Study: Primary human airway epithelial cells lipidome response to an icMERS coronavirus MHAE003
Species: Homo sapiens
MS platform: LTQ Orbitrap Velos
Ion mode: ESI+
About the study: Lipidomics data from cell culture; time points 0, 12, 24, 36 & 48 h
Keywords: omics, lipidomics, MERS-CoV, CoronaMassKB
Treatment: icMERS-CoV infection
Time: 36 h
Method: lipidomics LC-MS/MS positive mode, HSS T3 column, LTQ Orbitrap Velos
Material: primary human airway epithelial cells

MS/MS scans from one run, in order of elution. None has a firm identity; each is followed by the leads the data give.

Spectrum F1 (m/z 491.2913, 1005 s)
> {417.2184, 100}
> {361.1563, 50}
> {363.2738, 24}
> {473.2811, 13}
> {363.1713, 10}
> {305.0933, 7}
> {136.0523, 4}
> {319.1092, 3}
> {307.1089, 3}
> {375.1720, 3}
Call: Mass differences fit H2O to 473.2811. Formula candidates: C27H43N2O4S+ (score 0.47, explains 97%). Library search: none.

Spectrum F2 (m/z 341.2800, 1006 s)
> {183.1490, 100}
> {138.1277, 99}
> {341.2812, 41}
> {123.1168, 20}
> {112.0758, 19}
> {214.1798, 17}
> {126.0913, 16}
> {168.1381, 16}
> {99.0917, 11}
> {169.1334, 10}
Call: Tentative composition C19H37N2O3+. (p = 0.63).
Assigned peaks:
- m/z 99.0917 C5H11N2+
- m/z 112.0758 C6H10NO+
- m/z 123.1168 C9H15+
- m/z 126.0913 C7H12NO+
- m/z 138.1277 C9H16N+
- m/z 168.1381 C10H18NO+ (C9H19NO2 lost)
- m/z 169.1334 C9H17N2O+ (C10H20O2 lost)
- m/z 183.1490 C10H19N2O+ (C9H18O2 lost)
- m/z 214.1798 C12H24NO2+ (C7H13NO lost)
- m/z 341.2812 C19H37N2O3+ precursor

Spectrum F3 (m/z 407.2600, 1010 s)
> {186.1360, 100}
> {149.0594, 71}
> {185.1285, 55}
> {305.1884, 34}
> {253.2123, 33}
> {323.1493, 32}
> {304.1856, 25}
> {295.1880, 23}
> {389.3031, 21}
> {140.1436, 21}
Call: Fragments with one fitting formula: 140.1436 C9H18N+. Formula: undetermined. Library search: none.

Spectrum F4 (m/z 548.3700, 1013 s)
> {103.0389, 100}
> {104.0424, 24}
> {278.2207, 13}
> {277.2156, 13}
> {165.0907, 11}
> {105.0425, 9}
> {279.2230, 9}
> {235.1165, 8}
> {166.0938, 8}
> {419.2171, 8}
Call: Tentative composition C28H55NO7P+. A better scan would help confirm this. (p = 0.63).
Assigned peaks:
- m/z 103.0389 C4H7O3+
- m/z 165.0907 C10H13O2+
- m/z 277.2156 C18H29O2+
- m/z 419.2171 C20H36O7P+ (C8H19N lost)

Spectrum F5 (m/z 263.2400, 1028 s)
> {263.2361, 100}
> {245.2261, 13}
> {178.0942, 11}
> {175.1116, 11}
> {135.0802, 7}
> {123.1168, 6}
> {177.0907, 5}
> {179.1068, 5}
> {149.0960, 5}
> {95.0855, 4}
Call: Formula: undetermined. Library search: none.

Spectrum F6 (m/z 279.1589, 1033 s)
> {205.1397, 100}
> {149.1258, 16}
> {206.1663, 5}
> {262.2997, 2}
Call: Composition C16H23O4+; not identified further. A better scan would help confirm this. Much of the strong signal is not assigned to this ion.

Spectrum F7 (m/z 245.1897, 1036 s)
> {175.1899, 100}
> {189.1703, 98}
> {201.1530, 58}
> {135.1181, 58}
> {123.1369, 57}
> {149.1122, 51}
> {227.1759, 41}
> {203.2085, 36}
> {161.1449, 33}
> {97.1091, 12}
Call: Composition C17H25O+; not identified further. A better scan would help confirm this. Much of the strong signal is not assigned to this ion.

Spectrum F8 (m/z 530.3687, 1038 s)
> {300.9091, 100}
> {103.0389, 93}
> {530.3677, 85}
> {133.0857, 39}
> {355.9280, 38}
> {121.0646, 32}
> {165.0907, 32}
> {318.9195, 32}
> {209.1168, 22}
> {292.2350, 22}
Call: Tentative composition C28H52NO8+.

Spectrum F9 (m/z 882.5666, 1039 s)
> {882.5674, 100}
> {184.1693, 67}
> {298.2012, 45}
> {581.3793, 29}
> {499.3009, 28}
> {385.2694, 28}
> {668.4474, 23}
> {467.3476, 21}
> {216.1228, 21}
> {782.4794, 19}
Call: Formula: undetermined. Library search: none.

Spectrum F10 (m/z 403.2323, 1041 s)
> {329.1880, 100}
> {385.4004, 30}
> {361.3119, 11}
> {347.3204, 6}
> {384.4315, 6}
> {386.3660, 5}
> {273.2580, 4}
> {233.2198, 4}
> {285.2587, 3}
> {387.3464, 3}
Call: Tentative composition C21H31N4O4+. (p = 0.57).
Assigned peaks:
- m/z 329.1880 C19H25N2O3+ (C2H6N2O lost)

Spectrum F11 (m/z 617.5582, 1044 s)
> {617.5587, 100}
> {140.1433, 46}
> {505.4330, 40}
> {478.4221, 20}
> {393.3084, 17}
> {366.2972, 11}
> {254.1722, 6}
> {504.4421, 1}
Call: Reads as inorganic or metal-containing ion. A better scan would help confirm this. (p = 0.78)

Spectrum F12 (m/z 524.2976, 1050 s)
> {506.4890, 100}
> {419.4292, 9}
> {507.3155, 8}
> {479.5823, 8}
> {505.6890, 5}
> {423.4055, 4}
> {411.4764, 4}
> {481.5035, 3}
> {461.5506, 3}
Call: Tentative composition C24H47NO9P+. A better scan would help confirm this. Much of the strong signal is not assigned to this ion.

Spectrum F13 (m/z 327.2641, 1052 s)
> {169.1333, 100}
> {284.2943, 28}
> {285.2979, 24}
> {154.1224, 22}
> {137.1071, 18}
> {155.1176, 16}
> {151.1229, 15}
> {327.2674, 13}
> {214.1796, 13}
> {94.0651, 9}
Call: Fragments with one fitting formula: 151.1229 C9H15N2+, 137.1071 C8H13N2+, 94.0651 C6H8N+. Formula candidates: C18H35N2O3+ (score 0.16, explains 79%). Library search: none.

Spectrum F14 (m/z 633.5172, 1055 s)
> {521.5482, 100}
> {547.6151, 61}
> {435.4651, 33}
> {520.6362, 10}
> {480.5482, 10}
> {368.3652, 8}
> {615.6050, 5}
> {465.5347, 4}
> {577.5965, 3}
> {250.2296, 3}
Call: Reads as inorganic or metal-containing ion. A better scan would help confirm this. (p = 0.76)

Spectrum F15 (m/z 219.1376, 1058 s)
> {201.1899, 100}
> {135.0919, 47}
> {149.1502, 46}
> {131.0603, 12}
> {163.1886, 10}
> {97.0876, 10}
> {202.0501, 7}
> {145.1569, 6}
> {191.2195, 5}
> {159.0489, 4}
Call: Composition C14H19O2+; not identified further. A better scan would help confirm this. Much of the strong signal is not assigned to this ion.
